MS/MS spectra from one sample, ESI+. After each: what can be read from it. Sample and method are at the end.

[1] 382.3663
(95.0875,18)
(217.1978,12)
(267.2707,42) "C18H35O+ (loss of C6H13NO)"
(268.2688,14)
(282.3155,100) "C19H40N+ (loss of C5H8O2)"
(283.3165,16)
(296.2963,15) "C19H38NO+ (loss of C5H10O)"
(296.3329,17) "C20H42N+ (loss of C4H6O2)"
(326.3374,12)
(338.3735,21)
(340.3589,94) "C22H46NO+ (loss of C2H2O)"
(341.3554,19)
(380.3845,27)
(380.4247,12)
Best ion formula, uncertain: C24H48NO2+. tR 559 s.

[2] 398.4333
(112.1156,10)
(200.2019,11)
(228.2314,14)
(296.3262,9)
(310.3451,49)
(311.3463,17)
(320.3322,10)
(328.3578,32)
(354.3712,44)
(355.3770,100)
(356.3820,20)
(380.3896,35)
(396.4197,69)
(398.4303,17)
Best ion formula, uncertain: C26H56NO+. This scan alone may not settle the call. tR 559 s.

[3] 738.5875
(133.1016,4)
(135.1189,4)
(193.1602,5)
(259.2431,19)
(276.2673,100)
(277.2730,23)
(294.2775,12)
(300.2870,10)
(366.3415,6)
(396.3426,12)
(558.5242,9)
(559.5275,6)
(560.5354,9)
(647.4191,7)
Composition C43H80NO8+; not identified further. This scan alone may not settle the call. tR 555 s.

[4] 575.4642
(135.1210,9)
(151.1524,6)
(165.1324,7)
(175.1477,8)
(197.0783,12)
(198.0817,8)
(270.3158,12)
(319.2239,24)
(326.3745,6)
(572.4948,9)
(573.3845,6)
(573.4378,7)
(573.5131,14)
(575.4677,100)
Best ion formula, uncertain: C36H63O5+. This scan alone may not settle the call. tR 547 s.

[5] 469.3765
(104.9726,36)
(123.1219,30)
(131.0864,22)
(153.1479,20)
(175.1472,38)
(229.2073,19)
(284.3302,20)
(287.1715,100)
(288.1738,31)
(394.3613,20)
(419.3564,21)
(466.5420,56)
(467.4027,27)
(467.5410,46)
By mass alone: 131.0864 C10H11+. Formula: undetermined. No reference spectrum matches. tR 566 s.

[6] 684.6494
(252.2677,10)
(264.2681,40) "C18H34N+"
(265.2547,15) "C18H33O+"
(270.2803,5) "C17H36NO+"
(282.2789,100) "C18H36NO+"
(283.2821,18)
(300.2907,40) "C18H38NO2+"
(301.2945,7)
(318.2982,6)
(384.3802,4)
(648.6318,9) "C42H82NO3+ (loss of 2 H2O)"
(649.6347,5)
(666.6389,29) "C42H84NO4+ (loss of H2O)"
(667.6414,13)
Tentatively the lipid Cer 42:0;O4 (C42H85NO5, [M+H]+). tR 553 s.

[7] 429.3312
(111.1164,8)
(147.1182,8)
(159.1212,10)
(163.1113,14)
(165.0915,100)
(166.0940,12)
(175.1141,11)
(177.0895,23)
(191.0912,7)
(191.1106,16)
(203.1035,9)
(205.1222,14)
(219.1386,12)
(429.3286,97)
By mass alone: 147.1182 C11H15+, 111.1164 C8H15+. Formula: undetermined. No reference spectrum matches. tR 545 s.

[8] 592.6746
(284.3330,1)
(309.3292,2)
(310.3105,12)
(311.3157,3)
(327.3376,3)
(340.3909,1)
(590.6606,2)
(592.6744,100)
Best ion formula, uncertain: C41H86N+. tR 564 s.

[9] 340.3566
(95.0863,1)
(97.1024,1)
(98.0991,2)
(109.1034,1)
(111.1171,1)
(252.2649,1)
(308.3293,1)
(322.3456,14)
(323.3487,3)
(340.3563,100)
Composition C22H46NO+; not identified further. tR 568 s.

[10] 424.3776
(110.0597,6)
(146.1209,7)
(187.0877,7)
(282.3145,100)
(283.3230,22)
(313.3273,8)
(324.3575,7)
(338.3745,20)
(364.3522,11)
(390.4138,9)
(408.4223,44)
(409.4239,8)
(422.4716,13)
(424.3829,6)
Best ion formula, uncertain: C26H50NO3+. tR 558 s.

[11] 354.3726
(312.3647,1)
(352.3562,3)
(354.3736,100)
Composition C23H48NO+; not identified further. tR 560 s.

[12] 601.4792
(109.1049,5)
(123.1099,2)
(124.0901,4)
(142.1217,4)
(282.2757,2)
(301.2098,2)
(319.2240,25) "C18H32NaO3+"
(320.2321,8)
(321.2449,7) "C20H33O3+"
(598.5078,3)
(599.4401,4)
(599.4619,4)
(599.5183,10)
(601.4786,100) "C36H66NaO5+ (precursor)"
C36H66NaO5+; most likely C36H66O5 as [M+Na]+. No structure assigned. This scan alone may not settle the call. tR 550 s.
Possible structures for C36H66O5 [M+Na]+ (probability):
- CCCCCCC(O)CC=CCCCCCCCC(=O)OC(=O)CCCCCCCC=CCC(O)CCCCCC: 18%
- CCCCCCC(O)CC=CCCCCCCCC(=O)OC(CC=CCCCCCCCC(=O)O)CCCCCC: 8%
- CCCCCCC(CC=CCCCCCCCC(=O)O)OC(CC=CCCCCCCCC(=O)O)CCCCCC: 5%
- CCCCCC=CCC(CCCCCCCCC(=O)O)OC(CC=CCCCCC)CCCCCCCCC(=O)O: 4%
- 10-[(Z)-10-hydroxyoctadec-12-enoyl]oxyoctadec-12-enoic acid, CCCCCC=CCC(O)CCCCCCCCC(=O)OC(CC=CCCCCC)CCCCCCCCC(=O)O: 4%
- something else: 61%

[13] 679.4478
(437.1898,24) "C26H30O4P+"
(439.1981,27)
(493.2514,46) "C30H38O4P+ (loss of C12H26O)"
(494.2554,20)
(495.2678,33) "C30H40O4P+ (loss of C12H24O)"
(511.2589,69)
(549.3140,100) "C34H46O4P+ (loss of C8H18O)"
(550.3193,20)
(551.3291,18) "C34H48O4P+ (loss of C8H16O)"
(567.3225,31) "C34H48O5P+ (loss of C8H16)"
(605.3768,57) "C38H54O4P+ (loss of C4H10O)"
(606.3786,17)
(623.3886,18) "C38H56O5P+ (loss of C4H8)"
(661.4375,44) "C42H62O4P+ (loss of H2O)"
Best ion formula, uncertain: C42H64O5P+. tR 552 s.

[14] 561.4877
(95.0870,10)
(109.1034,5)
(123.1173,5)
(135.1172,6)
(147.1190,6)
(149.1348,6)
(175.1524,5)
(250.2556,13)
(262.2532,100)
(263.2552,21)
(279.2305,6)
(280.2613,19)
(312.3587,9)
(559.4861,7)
Best ion formula, uncertain: C36H65O4+. This spectrum alone may not be enough to confirm it. Some main peaks are unassigned, so the spectrum may be mixed. tR 549 s.

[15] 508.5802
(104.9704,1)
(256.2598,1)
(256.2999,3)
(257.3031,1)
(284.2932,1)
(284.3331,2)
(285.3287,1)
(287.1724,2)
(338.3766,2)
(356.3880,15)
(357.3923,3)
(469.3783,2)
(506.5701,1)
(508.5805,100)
Best ion formula, uncertain: C35H74N+. This spectrum alone may not be enough to confirm it. tR 570 s.

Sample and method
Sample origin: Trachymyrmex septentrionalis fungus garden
Mass spectrometer: maXis
Method: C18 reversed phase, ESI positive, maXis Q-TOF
Extract: dichloromethane:methanol 2:1
Material: fungus garden
Title: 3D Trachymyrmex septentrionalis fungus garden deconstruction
